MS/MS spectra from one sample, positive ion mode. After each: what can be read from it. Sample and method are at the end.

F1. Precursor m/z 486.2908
+++ (>50%): [183.149 [C10H19N2O+],197.128 [C10H17N2O2+],244.129,341.182 [C15H25N4O5+],387.223 [C17H31N4O6+ (loss of C5H9NO)]]
++ (15-50%): [120.081 [C8H10N+],129.110,147.077 [C5H11N2O3+],155.086 [C12H11+],169.133 [C9H17N2O+],177.084,183.114 [C9H15N2O2+],184.149,211.143,217.133,218.114 [C8H16N3O4+],218.132,226.156 [C11H20N3O2+],245.129 [C14H17N2O2+],246.130 [C18H16N+],263.105,268.166 [C13H22N3O3+],310.213 [C16H28N3O3+],316.183 [C9H26N5O7+],342.182,351.201,369.220,370.126]
Annotation?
C22H40N5O7+; most likely C22H39N5O7 as [M+H]+. No structure assigned. Likely class: Polypeptides. A better scan would help confirm this. (p = 0.85). Observed at 3.3 min.

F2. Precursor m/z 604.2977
+++ (>50%): [136.076 [C8H10NO+],169.134 [C9H17N2O+],197.128 [C10H17N2O2+],227.102,233.128 [C13H17N2O2+],261.123,326.170,489.233 [C24H33N4O7+],604.296 [precursor]]
++ (15-50%): [116.072 [C5H10NO2+],201.124 [C9H17N2O3+],229.118,245.112,262.126,327.172,342.180,360.190,441.234,490.235]
+ (<15%): [137.081,198.132,228.105,234.131,298.173 [C9H24N5O6+],361.192,423.225,442.238,461.238 [C23H33N4O6+]]
Annotation?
Likely beta-casochemotide-1, CC(C)C(NC(=O)C1CCCN1C(=O)C(N)Cc1ccc(O)cc1)C(=O)NC(CCC(=O)O)C(=O)N1CCCC1C(=O)O or a close isomer (C29H41N5O9, [M+H]+). Likely class: Polypeptides. (p = 0.74). Observed at 3.8 min.
Candidates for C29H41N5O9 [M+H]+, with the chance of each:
beta-casochemotide-1, CC(C)C(NC(=O)C1CCCN1C(=O)C(N)Cc1ccc(O)cc1)C(=O)NC(CCC(=O)O)C(=O)N1CCCC1C(=O)O (74%)
something else (26%)

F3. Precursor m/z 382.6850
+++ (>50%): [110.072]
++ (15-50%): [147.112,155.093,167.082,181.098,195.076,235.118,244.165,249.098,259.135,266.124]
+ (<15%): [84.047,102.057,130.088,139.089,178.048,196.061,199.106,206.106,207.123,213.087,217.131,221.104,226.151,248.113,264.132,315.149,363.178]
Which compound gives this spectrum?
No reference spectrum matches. Formula: undetermined. By mass alone: 139.089 C7H11N2O+, 102.057 C4H8NO2+. Observed at 3.2 min.

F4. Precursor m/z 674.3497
+++ (>50%): [244.129]
++ (15-50%): [504.244]
+ (<15%): [130.049,136.077,143.117,147.077 [C5H11N2O3+],148.078,171.112,215.141,226.117,227.101,233.129 [C13H17N2O2+],234.133,245.132,246.132,261.011,261.123 [C14H17N2O3+],262.127,268.164,269.170,358.180,376.190,403.232,407.191,408.188,429.207,431.224,505.250]
What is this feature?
Tentatively CC(N)C(=O)NC(C(=O)N1CCCC1C(=O)NC(Cc1ccc(O)cc1)C(=O)N1CCCC1C(=O)NC(CCC(N)=O)C(=O)O)C(C)C or a related isomer (C32H47N7O9, [M+H]+). (p = 0.51). Observed at 3.5 min.
Candidates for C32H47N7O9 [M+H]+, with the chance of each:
CC(N)C(=O)NC(C(=O)N1CCCC1C(=O)NC(Cc1ccc(O)cc1)C(=O)N1CCCC1C(=O)NC(CCC(N)=O)C(=O)O)C(C)C (51%)
something else (49%)

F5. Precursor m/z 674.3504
+++ (>50%): [244.129]
++ (15-50%): [233.128 [C13H17N2O2+],504.243]
+ (<15%): [130.051,136.074,143.118,147.077 [C5H11N2O3+],171.113,198.124,227.102,234.131,245.132,246.135,261.123,262.125,268.165,269.168,403.232,407.190,408.193,431.226,505.246,674.349 [precursor]]
What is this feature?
Tentatively CC(N)C(=O)NC(C(=O)N1CCCC1C(=O)NC(Cc1ccc(O)cc1)C(=O)N1CCCC1C(=O)NC(CCC(N)=O)C(=O)O)C(C)C or a related isomer (C32H47N7O9, [M+H]+). (p = 0.51). Observed at 3.6 min.
Candidates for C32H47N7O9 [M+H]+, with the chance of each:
CC(N)C(=O)NC(C(=O)N1CCCC1C(=O)NC(Cc1ccc(O)cc1)C(=O)N1CCCC1C(=O)NC(CCC(N)=O)C(=O)O)C(C)C (51%)
something else (49%)

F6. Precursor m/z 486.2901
+++ (>50%): [183.149,197.128,243.133]
++ (15-50%): [86.101,132.103 [C6H14NO2+],169.133 [C9H17N2O+],211.145 [C11H19N2O2+],244.133,245.132,272.162 [C12H22N3O4+],387.223 [C17H31N4O6+ (loss of C5H9NO)],486.291 [precursor]]
+ (<15%): [120.082 [C8H10N+],133.104,141.066 [C6H9N2O2+],159.074,170.143,171.112,184.154,198.130,212.144 [C15H18N+],217.133,225.125 [C11H17N2O3+],263.108 [C18H15O2+],268.167 [C13H22N3O3+],341.181 [C15H25N4O5+],369.196,388.225]
Identity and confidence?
C22H40N5O7+; most likely C22H39N5O7 as [M+H]+. No structure assigned. Likely class: Polypeptides. A better scan would help confirm this. (p = 0.91). Observed at 3.2 min.

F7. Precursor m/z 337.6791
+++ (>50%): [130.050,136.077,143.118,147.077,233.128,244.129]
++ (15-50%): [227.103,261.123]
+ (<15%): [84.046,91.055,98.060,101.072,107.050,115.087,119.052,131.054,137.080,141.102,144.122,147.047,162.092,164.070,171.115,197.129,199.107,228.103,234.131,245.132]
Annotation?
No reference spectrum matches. Formula: undetermined. By mass alone: 115.087 C5H11N2O+, 101.072 C4H9N2O+, 84.046 C4H6NO+. Observed at 3.7 min.

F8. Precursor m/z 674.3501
+++ (>50%): [244.129]
++ (15-50%): [233.128 [C13H17N2O2+],504.244]
+ (<15%): [130.050,136.076,143.118,147.077 [C5H11N2O3+],171.113,227.102,234.132,245.131,246.132,261.124 [C14H17N2O3+],262.125,268.165,407.192,408.193,505.246,674.345]
What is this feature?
Tentatively CC(N)C(=O)NC(C(=O)N1CCCC1C(=O)NC(Cc1ccc(O)cc1)C(=O)N1CCCC1C(=O)NC(CCC(N)=O)C(=O)O)C(C)C or a related isomer (C32H47N7O9, [M+H]+). (p = 0.51). Observed at 3.6 min.
Candidates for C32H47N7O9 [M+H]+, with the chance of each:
CC(N)C(=O)NC(C(=O)N1CCCC1C(=O)NC(Cc1ccc(O)cc1)C(=O)N1CCCC1C(=O)NC(CCC(N)=O)C(=O)O)C(C)C (51%)
something else (49%)

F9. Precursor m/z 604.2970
+++ (>50%): [136.076 [C8H10NO+],169.134 [C9H17N2O+],197.129 [C10H17N2O2+],227.102,233.127,261.122,326.169,489.232 [C24H33N4O7+]]
++ (15-50%): [116.070 [C5H10NO2+],183.148,229.117,245.111,262.126,327.174,343.194,360.190,441.231,490.234,604.296 [precursor]]
+ (<15%): [170.137,198.133,201.124 [C9H17N2O3+],228.106,229.153,234.130,342.183 [C19H24N3O3+],361.193,461.237 [C23H33N4O6+]]
Identity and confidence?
Likely beta-casochemotide-1, CC(C)C(NC(=O)C1CCCN1C(=O)C(N)Cc1ccc(O)cc1)C(=O)NC(CCC(=O)O)C(=O)N1CCCC1C(=O)O or a close isomer (C29H41N5O9, [M+H]+). Likely class: Polypeptides. (p = 0.74). Observed at 3.8 min.
Candidates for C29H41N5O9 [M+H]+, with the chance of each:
beta-casochemotide-1, CC(C)C(NC(=O)C1CCCN1C(=O)C(N)Cc1ccc(O)cc1)C(=O)NC(CCC(=O)O)C(=O)N1CCCC1C(=O)O (74%)
something else (26%)

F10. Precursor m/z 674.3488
+++ (>50%): [244.129]
++ (15-50%): [504.244]
+ (<15%): [115.086,136.075,143.118,147.077 [C5H11N2O3+],148.081,171.114,226.116,227.105,233.128 [C13H17N2O2+],234.131,245.131,246.132,261.122,268.164,289.151,350.168,358.178,403.230,407.192,408.191,431.225,456.314,505.250,506.249,672.366,674.346 [precursor]]
Best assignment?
Tentatively CC(N)C(=O)NC(C(=O)N1CCCC1C(=O)NC(Cc1ccc(O)cc1)C(=O)N1CCCC1C(=O)NC(CCC(N)=O)C(=O)O)C(C)C or a related isomer (C32H47N7O9, [M+H]+). (p = 0.50). Observed at 3.5 min.
Candidates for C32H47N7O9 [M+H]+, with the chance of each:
CC(N)C(=O)NC(C(=O)N1CCCC1C(=O)NC(Cc1ccc(O)cc1)C(=O)N1CCCC1C(=O)NC(CCC(N)=O)C(=O)O)C(C)C (50%)
something else (50%)

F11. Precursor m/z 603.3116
+++ (>50%): [244.128]
++ (15-50%): [147.077 [C5H11N2O3+],197.127 [C5H17N4O4+],245.131]
+ (<15%): [130.051 [C5H8NO3+],136.076 [C8H10NO+],169.134 [C9H17N2O+],170.141 [C7H16N5+],198.132,206.135,227.105,233.129 [C13H17N2O2+],234.131,245.170,261.120 [C9H17N4O5+],262.128,263.134,314.179,343.188,360.192,361.194,363.167,407.192,440.700,457.253,504.248 [C24H34N5O7+ (loss of C5H9NO)],505.246,603.311 [precursor]]
What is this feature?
Likely CC(C)C(N)C(=O)N1CCCC1C(=O)NC(Cc1ccc(O)cc1)C(=O)N1CCCC1C(=O)NC(CCC(N)=O)C(=O)O or a close isomer (C29H42N6O8, [M+H]+). Likely class: Polypeptides. (p = 0.78). Observed at 3.4 min.
Candidates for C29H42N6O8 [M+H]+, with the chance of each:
CC(C)C(N)C(=O)N1CCCC1C(=O)NC(Cc1ccc(O)cc1)C(=O)N1CCCC1C(=O)NC(CCC(N)=O)C(=O)O (78%)
something else (22%)

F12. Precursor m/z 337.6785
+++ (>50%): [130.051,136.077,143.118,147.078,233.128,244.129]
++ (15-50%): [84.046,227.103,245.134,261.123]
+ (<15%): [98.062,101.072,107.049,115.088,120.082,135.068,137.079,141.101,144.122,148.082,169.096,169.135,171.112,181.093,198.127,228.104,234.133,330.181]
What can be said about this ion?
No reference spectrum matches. Formula: undetermined. By mass alone: 120.082 C8H10N+, 115.088 C5H11N2O+, 101.072 C4H9N2O+, 84.046 C4H6NO+. Often a marker: 84.046 (glutamate or glutamine fragment); isomers are possible. Observed at 3.7 min.

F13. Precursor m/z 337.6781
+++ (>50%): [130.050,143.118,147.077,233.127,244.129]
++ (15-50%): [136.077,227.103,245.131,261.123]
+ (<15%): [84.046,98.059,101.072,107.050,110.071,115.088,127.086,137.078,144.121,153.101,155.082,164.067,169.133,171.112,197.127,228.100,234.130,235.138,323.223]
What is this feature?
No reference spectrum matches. Formula: undetermined. By mass alone: 115.088 C5H11N2O+, 101.072 C4H9N2O+, 84.046 C4H6NO+. Observed at 3.6 min.

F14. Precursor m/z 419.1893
+++ (>50%): [306.105 [C12H17N3NaO5+]]
++ (15-50%): [211.144,419.190 [precursor]]
+ (<15%): [110.071,115.101,120.080,127.088,129.102,138.054,175.090,183.148,195.076,209.053,210.058,211.104,212.147,251.137,259.133,266.125,267.117,305.121 [C12H18N4NaO4+],307.108,307.171,308.109,308.155,308.201,320.155,373.183]
What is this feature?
C18H28N4NaO6+; most likely C18H28N4O6 as [M+Na]+. No structure assigned. (p = 0.87). Observed at 3.8 min.
Candidates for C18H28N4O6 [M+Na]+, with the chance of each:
CCC(C)C(NC(=O)C1CCCN1C(=O)CNC(=O)C1CCC(=O)N1)C(=O)O (in silico) (15%)
CC(C)CC(NC(=O)C1CCCN1C(=O)CNC(=O)C1CCC(=O)N1)C(=O)O (in silico) (5%)
something else (80%)

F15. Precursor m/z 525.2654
+++ (>50%): [244.129 [C10H18N3O4+]]
++ (15-50%): [147.077 [C5H11N2O3+],217.118,245.131]
+ (<15%): [86.098 [C5H12N+],110.074,126.054,130.051 [C5H8NO3+],143.120,183.151 [C10H19N2O+],195.114,199.105 [C4H15N4O5+],211.144 [C11H19N2O2+],212.147,215.139,226.118,227.104,228.105,254.148,272.159,303.123,312.191,314.170,315.179,318.161,331.117,375.653,429.212]
Identity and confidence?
Ion formula probably C23H37N6O8+. (p = 0.53). Observed at 3.6 min.

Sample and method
Mass spectrometer: maxis
Preparation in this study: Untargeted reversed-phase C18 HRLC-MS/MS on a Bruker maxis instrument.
Run type: medium control
Medium: CA-MHB
Title: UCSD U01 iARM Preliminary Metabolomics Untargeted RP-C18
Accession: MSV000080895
